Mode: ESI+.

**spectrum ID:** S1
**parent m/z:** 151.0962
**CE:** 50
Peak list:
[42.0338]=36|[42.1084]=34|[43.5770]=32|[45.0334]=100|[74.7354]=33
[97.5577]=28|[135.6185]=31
[M+H]+ of C6H14O4; best candidate, uncertain: Triethylene glycol, OCCOCCOCCO. Some main peaks are unassigned, so the spectrum may be mixed. Retention time: 48 s.

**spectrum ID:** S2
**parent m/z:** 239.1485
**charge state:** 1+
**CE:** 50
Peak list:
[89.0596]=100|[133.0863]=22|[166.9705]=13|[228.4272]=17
The ion is C10H23O6+. Retention time: 48 s.
Chance of each structure for C10H22O6 [M+H]+: pentaethylene glycol, OCCOCCOCCOCCOCCO, p=0.36; other, p=0.64
Annotated peaks: m/z 89.0596 C4H9O2+; m/z 133.0863 C6H13O3+

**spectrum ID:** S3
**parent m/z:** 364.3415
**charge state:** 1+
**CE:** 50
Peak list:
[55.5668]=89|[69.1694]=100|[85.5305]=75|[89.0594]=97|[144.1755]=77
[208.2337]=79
Best ion formula, uncertain: C20H46NO4+. A better scan would help confirm this. Some main peaks are unassigned, so the spectrum may be mixed. Retention time: 48 s.

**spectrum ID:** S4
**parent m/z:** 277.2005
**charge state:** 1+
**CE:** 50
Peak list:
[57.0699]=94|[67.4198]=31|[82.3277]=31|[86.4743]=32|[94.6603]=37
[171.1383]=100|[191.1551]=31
The ion is C14H29O5+. Retention time: 48 s.
Chance of each structure for C14H28O5 [M+H]+: 2-[2-(2-hydroxyethoxy)ethoxy]ethyl 2-ethylhexanoate, CCCCC(CC)C(=O)OCCOCCOCCO, p=0.26; 2-[2-(2-hydroxyethoxy)ethoxy]ethyl octanoate, CCCCCCCC(=O)OCCOCCOCCO, p=0.10; 2-[2-(2-hydroxyethoxy)ethoxy]ethyl 6-methylheptanoate, CC(C)CCCCC(=O)OCCOCCOCCO, p=0.08; other, p=0.56
Annotated peaks: m/z 57.0699 C4H9+; m/z 171.1383 C10H19O2+

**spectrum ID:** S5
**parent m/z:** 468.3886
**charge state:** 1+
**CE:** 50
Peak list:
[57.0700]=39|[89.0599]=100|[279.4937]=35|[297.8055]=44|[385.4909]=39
Best ion formula, uncertain: C24H54NO7+. Retention time: 48 s.
Chance of each structure for C24H50O7 [M+NH4]+: Hexaethylene glycol monododecyl ether, CCCCCCCCCCCCOCCOCCOCCOCCOCCOCCO, p=0.24; CCCCCCC(COCCOCCO)OC(CCCCCC)COCCOCCO, p=0.04; CCCCCCCC(CCCC)OCCOCCOCCOCCOCCOCCO, p=0.03; other, p=0.69
Annotated peaks: m/z 57.0700 C4H9+

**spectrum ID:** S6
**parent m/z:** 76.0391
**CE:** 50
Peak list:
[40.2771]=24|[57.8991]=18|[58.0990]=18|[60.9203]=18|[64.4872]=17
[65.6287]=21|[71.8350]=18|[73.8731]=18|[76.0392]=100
Best ion formula, uncertain: C2H6NO2+. A better scan would help confirm this. Some main peaks are unassigned, so the spectrum may be mixed. Retention time: 49 s.

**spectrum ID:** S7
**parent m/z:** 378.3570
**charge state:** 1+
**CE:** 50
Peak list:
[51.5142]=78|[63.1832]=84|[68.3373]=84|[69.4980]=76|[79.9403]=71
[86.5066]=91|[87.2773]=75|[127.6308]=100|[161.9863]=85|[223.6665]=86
The ion is C21H48NO4+. A better scan would help confirm this. Some main peaks are unassigned, so the spectrum may be mixed. Retention time: 49 s.

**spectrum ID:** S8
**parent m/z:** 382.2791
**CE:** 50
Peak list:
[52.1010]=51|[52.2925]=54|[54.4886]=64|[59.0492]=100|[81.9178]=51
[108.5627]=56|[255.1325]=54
Best ion formula, uncertain: C18H40NO7+. A better scan would help confirm this. Some main peaks are unassigned, so the spectrum may be mixed. Retention time: 49 s.

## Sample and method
Mass spectrometer: Thermo Orbitrap Exploris 240
Run type: blank
Data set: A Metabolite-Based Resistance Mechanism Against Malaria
